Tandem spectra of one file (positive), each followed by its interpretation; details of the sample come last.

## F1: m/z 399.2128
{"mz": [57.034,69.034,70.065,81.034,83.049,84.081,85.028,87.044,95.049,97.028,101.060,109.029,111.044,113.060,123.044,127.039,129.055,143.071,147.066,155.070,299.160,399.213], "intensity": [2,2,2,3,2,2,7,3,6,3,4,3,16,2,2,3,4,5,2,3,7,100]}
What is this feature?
Tentative formulas, best first: C19H31N2O7+ (score 0.65, explains 100%). Under C19H31N2O7+: assigned ions: 299.160 C14H23N2O5+, 155.070 C8H11O3+, 147.066 C6H11O4+, 143.071 C7H11O3+, 129.055 C6H9O3+, 127.039 C6H7O3+, 123.044 C7H7O2+, 113.060 C6H9O2+, 111.044 C6H7O2+, 109.029 C6H5O2+, 101.060 C5H9O2+, 97.028 C5H5O2+, 95.049 C6H7O+, 87.044 C4H7O2+, 85.028 C4H5O2+, 84.081 C5H10N+, 83.049 C5H7O+, 81.034 C5H5O+, 70.065 C4H8N+, 69.034 C4H5O+, 57.034 C3H5O+. It comes off at 1.9 min.

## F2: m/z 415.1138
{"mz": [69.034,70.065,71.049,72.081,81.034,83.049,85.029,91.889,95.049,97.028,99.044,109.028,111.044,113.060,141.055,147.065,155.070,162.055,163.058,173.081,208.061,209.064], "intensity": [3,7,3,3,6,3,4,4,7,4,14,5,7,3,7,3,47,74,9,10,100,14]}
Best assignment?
Possibly a dimer of the ion at 208.061. Small ions: 155.070 C8H11O3+, 141.055 C7H9O3+, 111.044 C6H7O2+, 109.028 C6H5O2+, 99.044 C5H7O2+, 95.049 C6H7O+, 81.034 C5H5O+, 70.065 C4H8N+. It comes off at 1.9 min.

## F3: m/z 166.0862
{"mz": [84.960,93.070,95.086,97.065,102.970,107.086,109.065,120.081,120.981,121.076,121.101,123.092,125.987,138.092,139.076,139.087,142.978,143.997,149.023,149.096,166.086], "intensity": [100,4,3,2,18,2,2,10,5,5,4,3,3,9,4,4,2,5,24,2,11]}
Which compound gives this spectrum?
Composition C9H12NO2+; not identified further. Some main peaks are unassigned, so the spectrum may be mixed. It comes off at 1.9 min.

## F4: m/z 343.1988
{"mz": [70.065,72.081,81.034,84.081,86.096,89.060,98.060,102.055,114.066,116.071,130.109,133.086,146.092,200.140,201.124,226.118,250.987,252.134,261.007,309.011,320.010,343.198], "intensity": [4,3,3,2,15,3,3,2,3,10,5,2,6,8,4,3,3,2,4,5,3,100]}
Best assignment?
Best ion formula, uncertain: C15H27N4O5+. A better scan would help confirm this. Confidence 0.55. It comes off at 1.9 min.
Ranked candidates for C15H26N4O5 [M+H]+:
- 15% Asn-Ile-Pro, CCC(C)C(NC(=O)C(N)CC(N)=O)C(=O)N1CCCC1C(=O)O
- 5% Asn-Leu-Pro, CC(C)CC(NC(=O)C(N)CC(N)=O)C(=O)N1CCCC1C(=O)O
- 80% not listed
Annotated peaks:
- m/z 70.065 C4H8N+
- m/z 72.081 C4H10N+
- m/z 81.034 C5H5O+
- m/z 84.081 C5H10N+
- m/z 86.096 C5H12N+
- m/z 89.060 C4H9O2+
- m/z 98.060 C5H8NO+
- m/z 102.055 C4H8NO2+
- m/z 114.066 C4H8N3O+
- m/z 116.071 C5H10NO2+
- m/z 133.086 C6H13O3+
- m/z 146.092 C5H12N3O2+ (loss of C10H15NO3)
- m/z 200.140 C9H18N3O2+ (loss of C6H9NO3)
- m/z 201.124 C9H17N2O3+ (loss of C6H10N2O2)
- m/z 226.118 C10H16N3O3+ (loss of C5H11NO2)
- m/z 252.134 C12H18N3O3+ (loss of C3H9NO2)
- m/z 343.198 C15H27N4O5+ precursor

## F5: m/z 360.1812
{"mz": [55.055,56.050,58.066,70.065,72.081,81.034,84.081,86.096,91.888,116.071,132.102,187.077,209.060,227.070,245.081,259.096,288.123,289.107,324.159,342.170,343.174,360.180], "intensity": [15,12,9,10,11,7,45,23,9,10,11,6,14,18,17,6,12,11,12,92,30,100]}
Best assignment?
Ion C20H26NO5+, likely [M+H]+ of C20H25NO5; structure open. Confidence 0.79. It comes off at 1.9 min.
Annotated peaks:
- m/z 55.055 C4H7+
- m/z 56.050 C3H6N+
- m/z 58.066 C3H8N+
- m/z 70.065 C4H8N+
- m/z 72.081 C4H10N+
- m/z 81.034 C5H5O+
- m/z 84.081 C5H10N+
- m/z 86.096 C5H12N+
- m/z 116.071 C5H10NO2+
- m/z 132.102 C6H14NO2+
- m/z 227.070 C14H11O3+ (loss of C6H15NO2)
- m/z 245.081 C14H13O4+ (loss of C6H13NO)
- m/z 259.096 C15H15O4+ (loss of C5H11NO)
- m/z 288.123 C16H18NO4+ (loss of C4H8O)
- m/z 289.107 C16H17O5+ (loss of C4H9N)
- m/z 324.159 C20H22NO3+ (loss of 2 H2O)
- m/z 342.170 C20H24NO4+ (loss of H2O)
- m/z 360.180 C20H26NO5+ precursor

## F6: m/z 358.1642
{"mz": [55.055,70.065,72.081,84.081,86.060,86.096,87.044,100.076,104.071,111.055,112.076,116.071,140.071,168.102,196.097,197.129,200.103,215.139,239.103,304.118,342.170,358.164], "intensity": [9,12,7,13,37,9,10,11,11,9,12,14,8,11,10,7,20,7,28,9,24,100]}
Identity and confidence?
Small ions: 140.071 C7H10NO2+, 116.071 C5H10NO2+, 112.076 C6H10NO+, 111.055 C5H7N2O+, 104.071 C4H10NO2+, 100.076 C5H10NO+, 87.044 C4H7O2+, 86.096 C5H12N+, 86.060 C4H8NO+, 84.081 C5H10N+, 72.081 C4H10N+, 70.065 C4H8N+, 55.055 C4H7+. Often a marker: 86.096 (leucine or isoleucine immonium), 84.081 (lysine or pipecolate immonium), 70.065 (proline immonium); isomers are possible. It comes off at 2.0 min.

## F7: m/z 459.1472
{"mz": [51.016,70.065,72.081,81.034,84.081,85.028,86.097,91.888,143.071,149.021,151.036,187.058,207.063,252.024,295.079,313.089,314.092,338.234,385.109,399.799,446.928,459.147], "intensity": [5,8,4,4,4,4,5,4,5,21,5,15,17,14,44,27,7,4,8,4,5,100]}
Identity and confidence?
Neutral losses: C6H10O4 to 313.089. Small ions: 143.071 C7H11O3+, 86.097 C5H12N+, 85.028 C4H5O2+, 84.081 C5H10N+, 81.034 C5H5O+, 72.081 C4H10N+, 70.065 C4H8N+. Often a marker: 70.065 (proline immonium); isomers are possible. It comes off at 1.9 min.

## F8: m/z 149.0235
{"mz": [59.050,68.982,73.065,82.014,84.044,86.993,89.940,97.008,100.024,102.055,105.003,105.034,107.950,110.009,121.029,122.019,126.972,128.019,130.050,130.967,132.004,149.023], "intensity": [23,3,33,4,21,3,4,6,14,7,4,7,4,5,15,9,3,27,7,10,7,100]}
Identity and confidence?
Best ion formula, uncertain: C8H5O3+. The call may need more than this one scan. It comes off at 1.8 min.

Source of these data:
Species: Homo sapiens
Acquired on: Q Exactive
Sample: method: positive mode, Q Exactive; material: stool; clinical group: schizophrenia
Project: Schizophrenia and aging study
